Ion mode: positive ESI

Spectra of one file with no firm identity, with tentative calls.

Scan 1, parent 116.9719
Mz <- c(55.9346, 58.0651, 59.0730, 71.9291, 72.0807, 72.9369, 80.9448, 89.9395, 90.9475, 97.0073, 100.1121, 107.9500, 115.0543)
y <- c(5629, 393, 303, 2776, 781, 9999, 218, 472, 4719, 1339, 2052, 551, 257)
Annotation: No annotation.

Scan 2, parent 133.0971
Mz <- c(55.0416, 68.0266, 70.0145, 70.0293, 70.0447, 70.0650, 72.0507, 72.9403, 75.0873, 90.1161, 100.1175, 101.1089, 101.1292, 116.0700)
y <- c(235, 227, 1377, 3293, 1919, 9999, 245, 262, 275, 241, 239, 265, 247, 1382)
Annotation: C5H13N2O2+; most likely C5H12N2O2 as [M+H]+. No structure assigned. Likely class: Carboxylic acids and derivatives. (p = 0.86).
Peak formulas, by exact mass: 70.0293 = C3H4NO+ (loss of C2H9NO); 70.0650 = C4H8N+ (loss of CH5NO2); 116.0700 = C5H10NO2+ (loss of NH3)

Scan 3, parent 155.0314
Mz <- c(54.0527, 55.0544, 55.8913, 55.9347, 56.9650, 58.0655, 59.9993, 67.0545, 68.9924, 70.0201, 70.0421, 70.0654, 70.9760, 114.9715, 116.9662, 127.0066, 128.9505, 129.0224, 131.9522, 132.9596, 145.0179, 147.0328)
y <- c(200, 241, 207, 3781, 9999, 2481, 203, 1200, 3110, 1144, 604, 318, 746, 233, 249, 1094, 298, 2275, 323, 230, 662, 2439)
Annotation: No annotation.
